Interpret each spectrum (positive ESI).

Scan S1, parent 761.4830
761.485 100 C42H66N4NaO7+ (precursor)
664.428 24
59.050 22 C3H7O+
188.069 12 C9H11NNaO2+
91.929 10
404.280 9 C24H38NO4+
360.253 9 C22H34NO3+
86.097 8 C5H12N+
517.365 8
471.355 7
158.879 6
398.204 6 C20H29N3NaO4+
248.274 6
301.152 6
498.026 5
279.968 5
473.143 5
364.115 5 C16H18N3O7+
94.126 5
175.787 5
101.996 5 C4HNNaO+
Call: C42H66N4NaO7+; most likely C42H66N4O7 as [M+Na]+. No structure assigned. This ion alone may not settle the call. Estimated probability 0.86. Eluted at 8.0 min.

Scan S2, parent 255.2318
194.009 100
57.070 53 C4H9+
83.086 25 C6H11+
95.086 24 C7H11+
195.139 24
71.086 22 C5H11+
69.070 21 C5H9+
219.211 20 C16H27+
81.070 18 C6H9+
135.117 17 C10H15+
255.234 17 C16H31O2+ (precursor)
149.133 17
97.101 16 C7H13+
85.101 16 C6H13+
153.128 15 C10H17O+
55.055 14 C4H7+
139.112 14 C9H15O+
163.148 13
114.091 12
99.081 11 C6H11O+
57.034 11 C3H5O+
100.025 10
65.920 9
Call: The ion is C16H31O2+. Class: Fatty Acyls. Estimated probability 1.00. Eluted at 8.0 min.

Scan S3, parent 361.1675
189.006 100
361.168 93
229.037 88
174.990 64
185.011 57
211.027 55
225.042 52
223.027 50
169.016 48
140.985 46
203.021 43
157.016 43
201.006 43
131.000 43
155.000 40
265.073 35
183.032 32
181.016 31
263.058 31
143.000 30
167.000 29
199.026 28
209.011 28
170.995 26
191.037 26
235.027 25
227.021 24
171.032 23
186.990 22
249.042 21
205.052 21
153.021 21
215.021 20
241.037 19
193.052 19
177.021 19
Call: Likely metal adduct ion. Estimated probability 0.87. Eluted at 8.1 min.

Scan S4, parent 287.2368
287.237 100 C20H31O+ (precursor)
269.227 69 C20H29+
105.070 27 C8H9+
131.086 21 C10H11+
171.117 16 C13H15+
117.070 12 C9H9+
145.101 12 C11H13+
185.132 12 C14H17+
243.211 12 C18H27+
157.101 11 C12H13+
71.086 10 C5H11+
203.179 10 C15H23+
187.148 10 C14H19+
199.148 10 C15H19+
119.086 9 C9H11+
147.117 9 C11H15+
173.133 9 C13H17+
57.070 9 C4H9+
159.117 8 C12H15+
133.101 8 C10H13+
85.101 7 C6H13+
121.101 7 C9H13+
95.086 7 C7H11+
270.229 7
81.070 6 C6H9+
235.897 6
201.164 6 C15H21+
161.133 6 C12H17+
189.164 5 C14H21+
91.054 4 C7H7+
213.164 4 C16H21+
175.149 3 C13H19+
83.049 3 C5H7O+
161.096 3 C11H13O+
79.054 3 C6H7+
263.890 3
Call: C20H31O+; most likely C20H32O2 as [M+H-H2O]+. No structure assigned. Estimated probability 0.85. Eluted at 8.1 min.

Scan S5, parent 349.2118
349.212 100 C19H29N2O4+ (precursor)
59.050 8 C3H7O+
179.143 4 C12H19O+
123.081 2 C8H11O+
76.070 2
Call: Ion formula probably C19H29N2O4+. Estimated probability 0.76. Eluted at 8.1 min.

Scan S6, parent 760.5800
89.060 100 C4H9O2+
133.086 77 C6H13O3+
59.050 26 C3H7O+
349.214 9
87.044 9 C4H7O2+
177.111 9 C8H17O4+
232.137 6
65.043 5
53.062 5
Call: Tentatively CCCCCCCCCCCCCCOCCOCCOCCOCCOCCOCCOCCOCCOCCOCCOCCOCCO or a related isomer (C38H78O13, [M+NH4]+). Class: Organooxygen compounds. Estimated probability 0.63. Eluted at 8.1 min.
Ranked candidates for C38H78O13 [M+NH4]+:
CCCCCCCCCCCCCCOCCOCCOCCOCCOCCOCCOCCOCCOCCOCCOCCOCCO: 63%
other: 37%

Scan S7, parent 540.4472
89.060 100
133.086 66
327.202 29 C14H31O8+
177.113 18
239.149 4
283.176 3
134.090 2
Call: Tentatively CCCCCCCCCCCCCCOCCOCCOCCOCCOCCOCCOCCO or a related isomer (C28H58O8, [M+NH4]+). Class: Organooxygen compounds. Estimated probability 0.61. Eluted at 8.1 min.
Ranked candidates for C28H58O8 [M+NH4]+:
CCCCCCCCCCCCCCOCCOCCOCCOCCOCCOCCOCCO: 61%
other: 39%

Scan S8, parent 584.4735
89.060 100 C4H9O2+
133.086 65 C6H13O3+
371.228 17 C16H35O9+
177.112 15 C8H17O4+
87.044 5 C4H7O2+
269.017 4
327.201 3
107.070 2
131.071 2
Call: Tentatively CCCCCCCCCCCCCCOCCOCCOCCOCCOCCOCCOCCOCCO or a related isomer (C30H62O9, [M+NH4]+). Class: Organooxygen compounds. Estimated probability 0.60. Eluted at 8.1 min.
Ranked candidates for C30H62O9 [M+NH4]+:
CCCCCCCCCCCCCCOCCOCCOCCOCCOCCOCCOCCOCCO: 60%
other: 40%

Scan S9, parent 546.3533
104.107 100 C5H14NO+
487.280 35 C23H45NaO7P+
146.982 18 C2H5NaO4P+
86.097 18 C5H12N+
341.306 8 C21H41O3+
488.282 4
71.086 3
57.070 2
Call: C26H54NNaO7P+; most likely C26H54NO7P as [M+Na]+. No structure assigned. Class: Glycerophospholipids. Estimated probability 0.99. Eluted at 8.1 min.

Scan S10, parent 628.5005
89.060 100 C4H9O2+
133.086 69 C6H13O3+
177.112 21 C8H17O4+
415.254 15 C18H39O10+
87.044 8 C4H7O2+
325.211 7
59.050 7 C3H7O+
330.165 4
331.172 3
221.138 3
131.070 3
134.090 2
Call: Tentatively CCCCCCCCCCCCCCOCCOCCOCCOCCOCCOCCOCCOCCOCCO or a related isomer (C32H66O10, [M+NH4]+). Class: Organooxygen compounds. Estimated probability 0.65. Eluted at 8.1 min.
Ranked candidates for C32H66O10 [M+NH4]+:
CCCCCCCCCCCCCCOCCOCCOCCOCCOCCOCCOCCOCCOCCO: 65%
other: 35%

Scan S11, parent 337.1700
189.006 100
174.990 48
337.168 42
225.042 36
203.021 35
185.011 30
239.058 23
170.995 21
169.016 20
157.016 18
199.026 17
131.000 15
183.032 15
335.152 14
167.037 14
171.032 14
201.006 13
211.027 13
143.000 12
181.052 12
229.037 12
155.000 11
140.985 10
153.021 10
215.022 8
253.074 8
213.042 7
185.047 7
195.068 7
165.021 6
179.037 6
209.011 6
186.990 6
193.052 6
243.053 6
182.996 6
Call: Reads as nickel adduct ion (NiC15H35O2S+). Estimated probability 0.66. Eluted at 8.1 min.

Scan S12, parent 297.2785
69.070 100 C5H9+
83.086 96 C6H11+
247.243 88 C18H31+
135.117 87 C10H15+
97.101 86 C7H13+
95.086 83 C7H11+
81.070 78 C6H9+
121.101 76 C9H13+
57.070 69 C4H9+
265.253 62 C18H33O+
109.101 58 C8H13+
149.133 58 C11H17+
71.086 53 C5H11+
107.086 49 C8H11+
163.148 46 C12H19+
111.117 43 C8H15+
93.070 39 C7H9+
97.065 34 C6H9O+
55.055 34 C4H7+
85.101 32 C6H13+
67.055 32 C5H7+
177.164 30
123.117 29 C9H15+
111.081 27 C7H11O+
125.096 26 C8H13O+
256.264 20
139.112 20 C9H15O+
191.180 16
153.128 15 C10H17O+
79.054 14 C6H7+
137.133 14 C10H17+
151.149 13 C11H19+
167.143 12 C11H19O+
165.164 10 C12H21+
115.076 10 C6H11O2+
125.132 9 C9H17+
Call: Tentatively the lipid FA 18:1 methyl ester (C19H36O2, [M+H]+). Estimated probability 0.65. Eluted at 8.1 min.

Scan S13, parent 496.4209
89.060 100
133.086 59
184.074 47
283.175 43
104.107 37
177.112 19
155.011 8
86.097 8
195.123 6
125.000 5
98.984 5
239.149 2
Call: Small ions: 133.086 C6H13O3+, 104.107 C5H14NO+, 89.060 C4H9O2+, 86.097 C5H12N+. Commonly read as 133.086 (polyethylene glycol unit), 104.107 (choline), 89.060 (polyethylene glycol unit), though other structures fit. No confident formula. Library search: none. Eluted at 8.1 min.

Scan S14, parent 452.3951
89.060 100
133.086 67
239.149 66 C10H23O6+
149.024 15
177.112 8
151.097 7 C6H15O4+
210.186 4 C13H24NO+
385.180 4
71.086 4
240.154 3
195.123 3
57.070 2
256.819 2
Call: [M+NH4]+ of C24H50O6; probably CCCCCCCCCCCCCCOCCOCCOCCOCCOCCO or a near isomer. Class: Organooxygen compounds. Estimated probability 0.74. Eluted at 8.2 min.
Ranked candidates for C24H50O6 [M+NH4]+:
CCCCCCCCCCCCCCOCCOCCOCCOCCOCCO: 74%
other: 26%

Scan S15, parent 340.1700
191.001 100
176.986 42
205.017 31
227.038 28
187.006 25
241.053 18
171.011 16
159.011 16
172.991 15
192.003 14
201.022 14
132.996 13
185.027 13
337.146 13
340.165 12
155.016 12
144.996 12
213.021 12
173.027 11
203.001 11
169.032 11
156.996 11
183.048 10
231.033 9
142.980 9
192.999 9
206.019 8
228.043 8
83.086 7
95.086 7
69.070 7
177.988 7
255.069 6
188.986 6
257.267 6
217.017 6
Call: Small ions: 95.086 C7H11+, 83.086 C6H11+, 69.070 C5H9+. No confident formula. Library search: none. Eluted at 8.2 min.

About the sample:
Sample origin: Mus musculus
Instrument: Q Exactive
Material: caecum
Extract: methanol-water (1:1)
Method: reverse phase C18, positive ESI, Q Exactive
Title: ABX 3D Mouse Plates 1-16
Tags: 3DMouse
